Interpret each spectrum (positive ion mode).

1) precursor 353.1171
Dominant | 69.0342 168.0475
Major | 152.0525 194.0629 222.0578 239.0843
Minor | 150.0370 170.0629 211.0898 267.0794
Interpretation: Likely formula C16H20N2O5S ([M+H]+, ion C16H21N2O5S+). Observed at 1583 s.
Peak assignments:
69.0342 = C4H5O+
150.0370 = C8H8NS+
152.0525 = C8H10NS+
168.0475 = C8H10NOS+
170.0629 = C8H12NOS+
194.0629 = C10H12NOS+
211.0898 = C10H15N2OS+
222.0578 = C11H12NO2S+
239.0843 = C11H15N2O2S+
267.0794 = C12H15N2O3S+ loss of C4H6O2

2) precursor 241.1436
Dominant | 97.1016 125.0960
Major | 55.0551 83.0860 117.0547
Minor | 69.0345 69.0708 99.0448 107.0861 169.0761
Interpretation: Ion formula probably C13H21O4+. Observed at 1563 s.
Peak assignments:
55.0551 = C4H7+
69.0345 = C4H5O+
69.0708 = C5H9+
83.0860 = C6H11+
97.1016 = C7H13+
99.0448 = C5H7O2+
107.0861 = C8H11+
117.0547 = C5H9O3+
125.0960 = C8H13O+

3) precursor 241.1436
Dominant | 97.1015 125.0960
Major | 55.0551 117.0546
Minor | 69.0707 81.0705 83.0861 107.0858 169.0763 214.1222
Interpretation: Ion formula probably C13H21O4+. Observed at 1562 s.
Peak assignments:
55.0551 = C4H7+
69.0707 = C5H9+
81.0705 = C6H9+
83.0861 = C6H11+
97.1015 = C7H13+
107.0858 = C8H11+
117.0546 = C5H9O3+
125.0960 = C8H13O+

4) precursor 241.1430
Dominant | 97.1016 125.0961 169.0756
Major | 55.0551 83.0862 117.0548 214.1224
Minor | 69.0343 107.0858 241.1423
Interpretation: Ion formula probably C13H21O4+. Observed at 1552 s.
Peak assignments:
55.0551 = C4H7+
69.0343 = C4H5O+
83.0862 = C6H11+
97.1016 = C7H13+
107.0858 = C8H11+
117.0548 = C5H9O3+
125.0961 = C8H13O+
241.1423 = C13H21O4+ (precursor)

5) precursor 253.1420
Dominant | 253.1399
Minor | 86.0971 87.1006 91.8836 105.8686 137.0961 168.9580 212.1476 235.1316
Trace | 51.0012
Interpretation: Precursor loses H2O to 235.1316. Low-mass fragments fit 86.0971 C5H12N+. Observed at 1571 s.

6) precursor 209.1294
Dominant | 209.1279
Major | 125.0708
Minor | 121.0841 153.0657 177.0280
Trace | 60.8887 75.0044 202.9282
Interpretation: The ion is C11H17N2O2+. This scan alone may not settle the call. Observed at 1580 s.
Peak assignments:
125.0708 = C6H9N2O+ loss of C5H8O
153.0657 = C7H9N2O2+ loss of C4H8
209.1279 = C11H17N2O2+ (precursor)

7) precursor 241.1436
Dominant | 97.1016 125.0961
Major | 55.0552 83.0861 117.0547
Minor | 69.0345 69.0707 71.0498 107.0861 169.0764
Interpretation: Ion formula probably C13H21O4+. Observed at 1566 s.
Peak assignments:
55.0552 = C4H7+
69.0345 = C4H5O+
69.0707 = C5H9+
71.0498 = C4H7O+
83.0861 = C6H11+
97.1016 = C7H13+
107.0861 = C8H11+
117.0547 = C5H9O3+
125.0961 = C8H13O+

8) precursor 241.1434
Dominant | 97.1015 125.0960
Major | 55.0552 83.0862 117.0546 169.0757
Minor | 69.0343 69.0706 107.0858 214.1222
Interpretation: Ion formula probably C13H21O4+. Observed at 1555 s.
Peak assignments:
55.0552 = C4H7+
69.0343 = C4H5O+
69.0706 = C5H9+
83.0862 = C6H11+
97.1015 = C7H13+
107.0858 = C8H11+
117.0546 = C5H9O3+
125.0960 = C8H13O+

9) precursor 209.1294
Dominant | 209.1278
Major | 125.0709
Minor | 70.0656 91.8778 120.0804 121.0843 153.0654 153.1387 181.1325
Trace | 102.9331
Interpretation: Ion formula probably C11H17N2O2+. Observed at 1557 s.
Peak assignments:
70.0656 = C4H8N+
120.0804 = C8H10N+ loss of C3H7NO2
125.0709 = C6H9N2O+ loss of C5H8O
153.0654 = C7H9N2O2+ loss of C4H8
153.1387 = C9H17N2+ loss of C2O2
181.1325 = C10H17N2O+ loss of CO
209.1278 = C11H17N2O2+ (precursor)

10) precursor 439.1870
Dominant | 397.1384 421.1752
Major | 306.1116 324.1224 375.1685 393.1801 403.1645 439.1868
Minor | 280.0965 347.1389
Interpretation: Ion formula probably C24H27N2O6+. Observed at 1568 s.
Peak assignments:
280.0965 = C17H14NO3+
306.1116 = C19H16NO3+
324.1224 = C19H18NO4+
347.1389 = C21H19N2O3+ loss of C3H8O3
375.1685 = C23H23N2O3+ loss of CH2O2 + H2O
393.1801 = C23H25N2O4+ loss of CH2O2
397.1384 = C21H21N2O6+ loss of C3H6
403.1645 = C24H23N2O4+ loss of 2 H2O
421.1752 = C24H25N2O5+ loss of H2O
439.1868 = C24H27N2O6+ (precursor)

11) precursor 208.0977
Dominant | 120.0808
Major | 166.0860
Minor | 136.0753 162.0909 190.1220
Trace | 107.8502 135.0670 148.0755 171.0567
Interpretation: [M+H]+ of C11H13NO3; probably N-acetylphenylalanine, CC(=O)NC(Cc1ccccc1)C(=O)O or a near isomer. Likely class: Carboxylic acids and derivatives. Observed at 1553 s.
Peak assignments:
120.0808 = C8H10N+ loss of C3H4O3
136.0753 = C8H10NO+ loss of C3H4O2
148.0755 = C9H10NO+ loss of C2H4O2
162.0909 = C10H12NO+ loss of CH2O2
166.0860 = C9H12NO2+ loss of C2H2O
Chance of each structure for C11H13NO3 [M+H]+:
N-acetylphenylalanine, CC(=O)NC(Cc1ccccc1)C(=O)O: 0.46
none of these: 0.54

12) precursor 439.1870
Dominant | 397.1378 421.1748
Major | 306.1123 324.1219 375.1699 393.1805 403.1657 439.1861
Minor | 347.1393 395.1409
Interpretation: Ion formula probably C24H27N2O6+. Observed at 1567 s.
Peak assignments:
306.1123 = C19H16NO3+
324.1219 = C19H18NO4+
347.1393 = C21H19N2O3+ loss of C3H8O3
375.1699 = C23H23N2O3+ loss of CH2O2 + H2O
393.1805 = C23H25N2O4+ loss of CH2O2
397.1378 = C21H21N2O6+ loss of C3H6
403.1657 = C24H23N2O4+ loss of 2 H2O
421.1748 = C24H25N2O5+ loss of H2O
439.1861 = C24H27N2O6+ (precursor)

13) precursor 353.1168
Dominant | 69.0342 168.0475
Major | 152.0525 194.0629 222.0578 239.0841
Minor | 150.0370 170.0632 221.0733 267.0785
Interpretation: Likely formula C16H20N2O5S ([M+H]+, ion C16H21N2O5S+). Observed at 1582 s.
Peak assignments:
69.0342 = C4H5O+
150.0370 = C8H8NS+
152.0525 = C8H10NS+
168.0475 = C8H10NOS+
170.0632 = C8H12NOS+
194.0629 = C10H12NOS+
221.0733 = C11H13N2OS+
222.0578 = C11H12NO2S+
239.0841 = C11H15N2O2S+
267.0785 = C12H15N2O3S+ loss of C4H6O2

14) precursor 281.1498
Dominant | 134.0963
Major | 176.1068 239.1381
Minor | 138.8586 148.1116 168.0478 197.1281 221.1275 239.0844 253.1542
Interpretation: Likely formula C14H20N2O4 ([M+H]+, ion C14H21N2O4+). Likely class: Carboxylic acids and derivatives. Observed at 1584 s.
Peak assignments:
134.0963 = C9H12N+
148.1116 = C10H14N+
176.1068 = C11H14NO+
197.1281 = C10H17N2O2+ loss of C4H4O2
221.1275 = C12H17N2O2+ loss of C2H4O2
239.1381 = C12H19N2O3+ loss of C2H2O
253.1542 = C13H21N2O3+ loss of CO
Chance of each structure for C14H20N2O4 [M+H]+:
CC(=O)NC(CCCCn1c(C)ccc1C=O)C(=O)O (in silico): 0.14
CC(=O)NC1C=CC(CCC(NC(C)=O)C(=O)O)C=C1: 0.09
CC(=O)NC(CCCCn1cccc1C(C)=O)C(=O)O (in silico): 0.04
none of these: 0.73

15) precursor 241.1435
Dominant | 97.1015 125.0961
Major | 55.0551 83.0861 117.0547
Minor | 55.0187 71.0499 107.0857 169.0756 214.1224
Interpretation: Ion formula probably C13H21O4+. Observed at 1559 s.
Peak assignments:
55.0187 = C3H3O+
55.0551 = C4H7+
71.0499 = C4H7O+
83.0861 = C6H11+
97.1015 = C7H13+
107.0857 = C8H11+
117.0547 = C5H9O3+
125.0961 = C8H13O+

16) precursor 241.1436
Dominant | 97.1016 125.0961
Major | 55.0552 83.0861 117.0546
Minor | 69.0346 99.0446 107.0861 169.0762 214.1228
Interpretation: Ion formula probably C13H21O4+. Observed at 1565 s.
Peak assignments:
55.0552 = C4H7+
69.0346 = C4H5O+
83.0861 = C6H11+
97.1016 = C7H13+
99.0446 = C5H7O2+
107.0861 = C8H11+
117.0546 = C5H9O3+
125.0961 = C8H13O+

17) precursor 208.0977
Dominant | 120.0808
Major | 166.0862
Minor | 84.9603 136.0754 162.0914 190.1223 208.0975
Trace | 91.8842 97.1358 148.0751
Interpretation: [M+H]+ of C11H13NO3; probably N-acetylphenylalanine, CC(=O)NC(Cc1ccccc1)C(=O)O or a near isomer. Likely class: Carboxylic acids and derivatives. Observed at 1580 s.
Peak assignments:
120.0808 = C8H10N+ loss of C3H4O3
136.0754 = C8H10NO+ loss of C3H4O2
148.0751 = C9H10NO+ loss of C2H4O2
162.0914 = C10H12NO+ loss of CH2O2
166.0862 = C9H12NO2+ loss of C2H2O
208.0975 = C11H14NO3+ (precursor)
Chance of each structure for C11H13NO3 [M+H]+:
N-acetylphenylalanine, CC(=O)NC(Cc1ccccc1)C(=O)O: 0.46
none of these: 0.54

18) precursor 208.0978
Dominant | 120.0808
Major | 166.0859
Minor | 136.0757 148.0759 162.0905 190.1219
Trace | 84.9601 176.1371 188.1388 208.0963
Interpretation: [M+H]+ of C11H13NO3; probably N-acetylphenylalanine, CC(=O)NC(Cc1ccccc1)C(=O)O or a near isomer. Likely class: Carboxylic acids and derivatives. Observed at 1554 s.
Peak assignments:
120.0808 = C8H10N+ loss of C3H4O3
136.0757 = C8H10NO+ loss of C3H4O2
148.0759 = C9H10NO+ loss of C2H4O2
162.0905 = C10H12NO+ loss of CH2O2
166.0859 = C9H12NO2+ loss of C2H2O
208.0963 = C11H14NO3+ (precursor)
Chance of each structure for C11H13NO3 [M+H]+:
N-acetylphenylalanine, CC(=O)NC(Cc1ccccc1)C(=O)O: 0.46
none of these: 0.54

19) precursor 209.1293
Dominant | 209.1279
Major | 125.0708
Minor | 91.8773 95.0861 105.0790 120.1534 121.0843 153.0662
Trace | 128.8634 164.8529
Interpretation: The ion is C11H17N2O2+. This scan alone may not settle the call. Observed at 1576 s.
Peak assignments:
95.0861 = C7H11+
125.0708 = C6H9N2O+ loss of C5H8O
153.0662 = C7H9N2O2+ loss of C4H8
209.1279 = C11H17N2O2+ (precursor)

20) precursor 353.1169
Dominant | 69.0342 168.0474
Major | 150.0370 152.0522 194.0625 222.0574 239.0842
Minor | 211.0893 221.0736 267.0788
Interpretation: Likely formula C16H20N2O5S ([M+H]+, ion C16H21N2O5S+). Observed at 1580 s.
Peak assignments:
69.0342 = C4H5O+
150.0370 = C8H8NS+
152.0522 = C8H10NS+
168.0474 = C8H10NOS+
194.0625 = C10H12NOS+
211.0893 = C10H15N2OS+
221.0736 = C11H13N2OS+
222.0574 = C11H12NO2S+
239.0842 = C11H15N2O2S+
267.0788 = C12H15N2O3S+ loss of C4H6O2

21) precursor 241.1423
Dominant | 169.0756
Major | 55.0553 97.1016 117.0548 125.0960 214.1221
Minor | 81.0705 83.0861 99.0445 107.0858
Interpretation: Ion formula probably C13H21O4+. Observed at 1551 s.
Peak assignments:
55.0553 = C4H7+
81.0705 = C6H9+
83.0861 = C6H11+
97.1016 = C7H13+
99.0445 = C5H7O2+
107.0858 = C8H11+
117.0548 = C5H9O3+
125.0960 = C8H13O+

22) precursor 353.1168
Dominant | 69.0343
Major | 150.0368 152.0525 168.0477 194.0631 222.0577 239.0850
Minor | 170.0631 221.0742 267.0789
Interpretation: Likely formula C16H20N2O5S ([M+H]+, ion C16H21N2O5S+). Observed at 1579 s.
Peak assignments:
69.0343 = C4H5O+
150.0368 = C8H8NS+
152.0525 = C8H10NS+
168.0477 = C8H10NOS+
170.0631 = C8H12NOS+
194.0631 = C10H12NOS+
221.0742 = C11H13N2OS+
222.0577 = C11H12NO2S+
239.0850 = C11H15N2O2S+
267.0789 = C12H15N2O3S+ loss of C4H6O2

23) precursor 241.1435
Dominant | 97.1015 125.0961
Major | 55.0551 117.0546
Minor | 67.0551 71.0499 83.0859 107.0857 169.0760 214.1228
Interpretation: Ion formula probably C13H21O4+. Observed at 1556 s.
Peak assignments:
55.0551 = C4H7+
67.0551 = C5H7+
71.0499 = C4H7O+
83.0859 = C6H11+
97.1015 = C7H13+
107.0857 = C8H11+
117.0546 = C5H9O3+
125.0961 = C8H13O+

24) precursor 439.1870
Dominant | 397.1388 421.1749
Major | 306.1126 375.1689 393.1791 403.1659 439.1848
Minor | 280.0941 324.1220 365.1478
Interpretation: Ion formula probably C24H27N2O6+. Observed at 1562 s.
Peak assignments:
306.1126 = C19H16NO3+
324.1220 = C19H18NO4+
365.1478 = C21H21N2O4+ loss of C3H6O2
375.1689 = C23H23N2O3+ loss of CH2O2 + H2O
393.1791 = C23H25N2O4+ loss of CH2O2
397.1388 = C21H21N2O6+ loss of C3H6
403.1659 = C24H23N2O4+ loss of 2 H2O
421.1749 = C24H25N2O5+ loss of H2O
439.1848 = C24H27N2O6+ (precursor)

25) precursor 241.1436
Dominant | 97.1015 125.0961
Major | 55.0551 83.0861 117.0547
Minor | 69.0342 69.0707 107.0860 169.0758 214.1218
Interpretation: Ion formula probably C13H21O4+. Observed at 1561 s.
Peak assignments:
55.0551 = C4H7+
69.0342 = C4H5O+
69.0707 = C5H9+
83.0861 = C6H11+
97.1015 = C7H13+
107.0860 = C8H11+
117.0547 = C5H9O3+
125.0961 = C8H13O+

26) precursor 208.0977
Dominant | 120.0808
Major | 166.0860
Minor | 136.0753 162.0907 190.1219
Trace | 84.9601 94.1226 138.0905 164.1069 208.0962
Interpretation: [M+H]+ of C11H13NO3; probably N-acetylphenylalanine, CC(=O)NC(Cc1ccccc1)C(=O)O or a near isomer. Observed at 1556 s.
Peak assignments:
120.0808 = C8H10N+ loss of C3H4O3
136.0753 = C8H10NO+ loss of C3H4O2
138.0905 = C8H12NO+ loss of C3H2O2
162.0907 = C10H12NO+ loss of CH2O2
164.1069 = C10H14NO+ loss of CO2
166.0860 = C9H12NO2+ loss of C2H2O
208.0962 = C11H14NO3+ (precursor)
Chance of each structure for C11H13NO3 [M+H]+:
N-acetylphenylalanine, CC(=O)NC(Cc1ccccc1)C(=O)O: 0.45
none of these: 0.55

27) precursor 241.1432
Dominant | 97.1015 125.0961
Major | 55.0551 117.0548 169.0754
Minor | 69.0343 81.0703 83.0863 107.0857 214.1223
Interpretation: Ion formula probably C13H21O4+. Observed at 1554 s.
Peak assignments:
55.0551 = C4H7+
69.0343 = C4H5O+
81.0703 = C6H9+
83.0863 = C6H11+
97.1015 = C7H13+
107.0857 = C8H11+
117.0548 = C5H9O3+
125.0961 = C8H13O+

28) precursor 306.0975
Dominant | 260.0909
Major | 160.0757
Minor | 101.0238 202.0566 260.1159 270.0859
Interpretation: Likely formula C15H15NO6 ([M+H]+, ion C15H16NO6+). Observed at 1553 s.
Peak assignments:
101.0238 = C4H5O3+
160.0757 = C10H10NO+
260.0909 = C14H14NO4+ loss of CH2O2

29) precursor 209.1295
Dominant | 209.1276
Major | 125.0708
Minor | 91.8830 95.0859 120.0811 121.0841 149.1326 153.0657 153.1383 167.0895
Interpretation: The ion is C11H17N2O2+. This scan alone may not settle the call. Observed at 1583 s.
Peak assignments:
95.0859 = C7H11+
120.0811 = C8H10N+ loss of C3H7NO2
125.0708 = C6H9N2O+ loss of C5H8O
153.0657 = C7H9N2O2+ loss of C4H8
153.1383 = C9H17N2+ loss of C2O2
209.1276 = C11H17N2O2+ (precursor)

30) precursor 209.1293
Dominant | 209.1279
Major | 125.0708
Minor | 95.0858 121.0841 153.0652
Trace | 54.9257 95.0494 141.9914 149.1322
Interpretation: The ion is C11H17N2O2+. This scan alone may not settle the call. Observed at 1578 s.
Peak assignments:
95.0494 = C6H7O+
95.0858 = C7H11+
125.0708 = C6H9N2O+ loss of C5H8O
153.0652 = C7H9N2O2+ loss of C4H8
209.1279 = C11H17N2O2+ (precursor)

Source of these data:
Species: Streptomyces coelicolor
Acquired on: Diones UltiMate 3000
Preparation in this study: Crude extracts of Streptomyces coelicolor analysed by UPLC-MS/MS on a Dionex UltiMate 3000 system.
Dataset: Streptomyces data August 2019
